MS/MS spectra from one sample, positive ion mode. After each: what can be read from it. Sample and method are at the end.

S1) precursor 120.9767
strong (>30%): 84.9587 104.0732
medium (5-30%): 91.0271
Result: Reads as inorganic or metal-containing ion. A better scan would help confirm this. RT 6.3 min.

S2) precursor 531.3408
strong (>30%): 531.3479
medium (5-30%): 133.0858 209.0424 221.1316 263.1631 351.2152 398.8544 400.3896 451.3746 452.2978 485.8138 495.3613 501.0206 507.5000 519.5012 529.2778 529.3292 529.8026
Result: Precursor loses HCl to 495.3613, HPO3 to 451.3746. Formula: undetermined. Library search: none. RT 6.3 min.

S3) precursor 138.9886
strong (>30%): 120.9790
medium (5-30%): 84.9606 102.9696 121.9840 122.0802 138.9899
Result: Precursor loses H2O to 120.9790. Formula candidates: C3H7O2S2+ (score 0.52, explains 51%). If right, neutral C3H6O2S2, [M+H]+. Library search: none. RT 6.4 min.

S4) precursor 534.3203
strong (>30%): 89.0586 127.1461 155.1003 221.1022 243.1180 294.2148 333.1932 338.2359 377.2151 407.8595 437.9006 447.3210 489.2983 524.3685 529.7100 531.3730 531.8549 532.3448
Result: Precursor loses CH3NO to 489.2983. Small ions: 89.0586 C4H9O2+. Formula: undetermined. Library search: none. RT 6.5 min.

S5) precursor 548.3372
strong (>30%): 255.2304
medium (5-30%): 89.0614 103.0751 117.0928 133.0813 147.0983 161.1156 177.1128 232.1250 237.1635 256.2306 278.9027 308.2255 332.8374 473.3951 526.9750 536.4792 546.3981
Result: Small ions: 117.0928 C6H13O2+, 89.0614 C4H9O2+. Formula: undetermined. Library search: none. RT 7.1 min.

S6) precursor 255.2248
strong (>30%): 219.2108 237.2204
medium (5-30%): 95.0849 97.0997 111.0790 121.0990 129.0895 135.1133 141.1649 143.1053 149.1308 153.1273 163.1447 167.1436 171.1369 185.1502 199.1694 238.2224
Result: Formula: undetermined. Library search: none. RT 7.2 min.

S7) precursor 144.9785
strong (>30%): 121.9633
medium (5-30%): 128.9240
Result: Reads as inorganic or metal-containing ion. A better scan would help confirm this. RT 8.2 min.

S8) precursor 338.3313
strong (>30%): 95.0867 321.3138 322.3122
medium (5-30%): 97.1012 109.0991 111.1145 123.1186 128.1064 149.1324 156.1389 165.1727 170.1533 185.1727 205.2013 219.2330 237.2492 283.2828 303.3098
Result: Small ions: 123.1186 C9H15+, 97.1012 C7H13+, 95.0867 C7H11+. Formula: undetermined. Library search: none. RT 8.4 min.

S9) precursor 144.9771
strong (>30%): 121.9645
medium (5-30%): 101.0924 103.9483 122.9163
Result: Reads as inorganic or metal-containing ion. RT 8.5 min.

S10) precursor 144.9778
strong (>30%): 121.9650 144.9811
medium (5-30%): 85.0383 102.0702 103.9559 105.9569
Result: Reads as inorganic or metal-containing ion. A better scan would help confirm this. RT 9.1 min.

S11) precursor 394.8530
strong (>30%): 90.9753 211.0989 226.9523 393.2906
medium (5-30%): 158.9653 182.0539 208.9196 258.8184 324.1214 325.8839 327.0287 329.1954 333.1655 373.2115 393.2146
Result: Reads as inorganic or metal-containing ion. A better scan would help confirm this. RT 9.8 min.

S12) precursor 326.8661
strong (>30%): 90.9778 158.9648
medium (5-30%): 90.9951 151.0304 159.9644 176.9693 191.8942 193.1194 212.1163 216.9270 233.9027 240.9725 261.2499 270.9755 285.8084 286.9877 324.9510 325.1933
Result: Reads as inorganic or metal-containing ion. A better scan would help confirm this. RT 9.8 min.

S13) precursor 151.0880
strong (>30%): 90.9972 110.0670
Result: Ion formula probably C8H11N2O+. A better scan would help confirm this. RT 9.9 min.

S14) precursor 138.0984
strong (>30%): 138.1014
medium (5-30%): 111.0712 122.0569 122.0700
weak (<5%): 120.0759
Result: Reads as inorganic or metal-containing ion. A better scan would help confirm this. RT 9.9 min.

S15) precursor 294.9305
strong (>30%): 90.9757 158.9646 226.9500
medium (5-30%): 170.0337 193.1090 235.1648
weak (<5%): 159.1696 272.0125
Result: Reads as inorganic or metal-containing ion. RT 9.9 min.

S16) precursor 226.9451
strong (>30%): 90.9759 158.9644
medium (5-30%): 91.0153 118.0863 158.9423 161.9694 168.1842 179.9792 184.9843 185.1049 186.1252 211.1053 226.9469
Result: Reads as inorganic or metal-containing ion. A better scan would help confirm this. RT 9.9 min.

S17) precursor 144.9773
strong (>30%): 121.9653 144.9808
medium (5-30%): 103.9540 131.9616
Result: Reads as inorganic or metal-containing ion. RT 10.0 min.

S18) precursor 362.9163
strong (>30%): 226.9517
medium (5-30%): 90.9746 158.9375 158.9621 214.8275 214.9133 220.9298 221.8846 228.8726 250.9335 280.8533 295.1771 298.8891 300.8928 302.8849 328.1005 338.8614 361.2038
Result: Reads as inorganic or metal-containing ion. A better scan would help confirm this. RT 10.0 min.

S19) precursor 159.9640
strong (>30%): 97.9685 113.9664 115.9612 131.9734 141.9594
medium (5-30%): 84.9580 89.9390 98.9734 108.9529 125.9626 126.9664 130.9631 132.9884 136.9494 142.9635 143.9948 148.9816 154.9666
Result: Reads as inorganic or metal-containing ion. A better scan would help confirm this. RT 10.0 min.

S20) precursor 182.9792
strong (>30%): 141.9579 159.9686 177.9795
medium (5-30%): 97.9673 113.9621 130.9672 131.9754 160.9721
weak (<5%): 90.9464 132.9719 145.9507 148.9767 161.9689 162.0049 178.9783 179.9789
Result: Reads as inorganic or metal-containing ion. RT 10.0 min.

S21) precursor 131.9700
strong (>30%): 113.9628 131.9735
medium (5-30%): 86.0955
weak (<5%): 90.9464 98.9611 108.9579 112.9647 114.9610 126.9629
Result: Reads as inorganic or metal-containing ion. RT 10.0 min.

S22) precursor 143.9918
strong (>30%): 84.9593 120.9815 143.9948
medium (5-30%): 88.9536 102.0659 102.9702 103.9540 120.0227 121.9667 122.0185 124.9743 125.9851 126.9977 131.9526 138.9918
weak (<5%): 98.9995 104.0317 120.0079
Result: Reads as inorganic or metal-containing ion. RT 10.0 min.

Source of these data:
Source: Homo sapiens
Mass spectrometer: maXis
Study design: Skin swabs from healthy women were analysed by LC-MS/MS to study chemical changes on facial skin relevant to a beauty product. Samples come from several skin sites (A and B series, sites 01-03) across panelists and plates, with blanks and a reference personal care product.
Extract: ethanol-water 1:1
Method: C18 reverse phase, ESI positive, maXis
Material: facial skin swab
Clinical group: healthy
Data set: Shiseido skin samples
Tags: skin, beauty products
